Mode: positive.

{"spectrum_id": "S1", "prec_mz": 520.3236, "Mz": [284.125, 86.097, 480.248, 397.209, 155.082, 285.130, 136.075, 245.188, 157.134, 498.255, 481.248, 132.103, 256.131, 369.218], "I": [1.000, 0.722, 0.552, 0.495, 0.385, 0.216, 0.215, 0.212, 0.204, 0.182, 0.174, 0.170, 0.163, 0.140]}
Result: Fragments with one fitting formula: 86.097 C5H12N+. Formula: undetermined. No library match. Retention 4.9 min.

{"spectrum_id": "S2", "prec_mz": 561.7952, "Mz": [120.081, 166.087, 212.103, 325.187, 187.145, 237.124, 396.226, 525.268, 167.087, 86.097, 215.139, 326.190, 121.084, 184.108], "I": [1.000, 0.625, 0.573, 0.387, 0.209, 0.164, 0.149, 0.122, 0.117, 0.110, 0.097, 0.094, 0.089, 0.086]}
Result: Fragments with one fitting formula: 166.087 C9H12NO2+, 120.081 C8H10N+, 86.097 C5H12N+. Formula: undetermined. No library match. Retention 4.8 min.

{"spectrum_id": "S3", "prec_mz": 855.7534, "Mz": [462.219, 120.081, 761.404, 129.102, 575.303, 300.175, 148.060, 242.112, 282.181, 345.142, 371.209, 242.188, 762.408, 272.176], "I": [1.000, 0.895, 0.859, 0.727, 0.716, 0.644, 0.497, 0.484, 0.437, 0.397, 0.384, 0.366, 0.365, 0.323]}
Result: Fragments with one fitting formula: 129.102 C6H13N2O+. Formula: undetermined. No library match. Retention 4.9 min.

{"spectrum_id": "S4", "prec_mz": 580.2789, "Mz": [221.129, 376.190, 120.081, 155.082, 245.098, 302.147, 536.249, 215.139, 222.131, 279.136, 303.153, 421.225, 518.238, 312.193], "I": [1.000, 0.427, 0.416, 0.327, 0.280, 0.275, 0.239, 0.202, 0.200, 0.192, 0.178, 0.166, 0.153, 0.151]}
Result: Fragments with one fitting formula: 155.082 C7H11N2O2+, 120.081 C8H10N+. Formula: undetermined. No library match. Retention 4.9 min.

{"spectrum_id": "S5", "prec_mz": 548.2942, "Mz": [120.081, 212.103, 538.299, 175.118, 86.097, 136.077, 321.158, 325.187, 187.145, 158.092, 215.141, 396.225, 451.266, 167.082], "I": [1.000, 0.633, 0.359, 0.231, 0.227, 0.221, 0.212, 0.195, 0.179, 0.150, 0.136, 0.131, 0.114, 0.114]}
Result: Fragments with one fitting formula: 167.082 C8H11N2O2+, 158.092 C6H12N3O2+, 120.081 C8H10N+, 86.097 C5H12N+. Formula: undetermined. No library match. Retention 4.9 min.

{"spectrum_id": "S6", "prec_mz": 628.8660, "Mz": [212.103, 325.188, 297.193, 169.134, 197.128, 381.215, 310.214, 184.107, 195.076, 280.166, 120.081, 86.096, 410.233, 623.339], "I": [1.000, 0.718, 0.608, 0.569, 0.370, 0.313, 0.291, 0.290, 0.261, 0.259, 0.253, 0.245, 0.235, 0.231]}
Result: Fragments with one fitting formula: 169.134 C9H17N2O+, 120.081 C8H10N+, 86.096 C5H12N+. Formula: undetermined. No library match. Retention 4.8 min.

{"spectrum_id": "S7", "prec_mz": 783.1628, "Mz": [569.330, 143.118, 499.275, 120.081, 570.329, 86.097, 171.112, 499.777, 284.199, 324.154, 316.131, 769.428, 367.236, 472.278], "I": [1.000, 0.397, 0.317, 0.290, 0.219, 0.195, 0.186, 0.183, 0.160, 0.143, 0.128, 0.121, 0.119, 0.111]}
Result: Fragments with one fitting formula: 143.118 C7H15N2O+, 120.081 C8H10N+. Formula: undetermined. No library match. Retention 5.0 min.

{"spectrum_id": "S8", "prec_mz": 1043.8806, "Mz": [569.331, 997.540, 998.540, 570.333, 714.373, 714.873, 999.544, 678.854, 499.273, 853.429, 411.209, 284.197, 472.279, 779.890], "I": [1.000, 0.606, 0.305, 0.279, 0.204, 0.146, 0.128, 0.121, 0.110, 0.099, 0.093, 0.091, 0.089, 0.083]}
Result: Formula: undetermined. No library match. Retention 4.9 min.

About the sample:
Sample origin: Homo sapiens
Instrument: maXis
Sample metadata: mdd onset: After HIV; clinical group: HIV+, Lifetime MDD; material: blood plasma
Title: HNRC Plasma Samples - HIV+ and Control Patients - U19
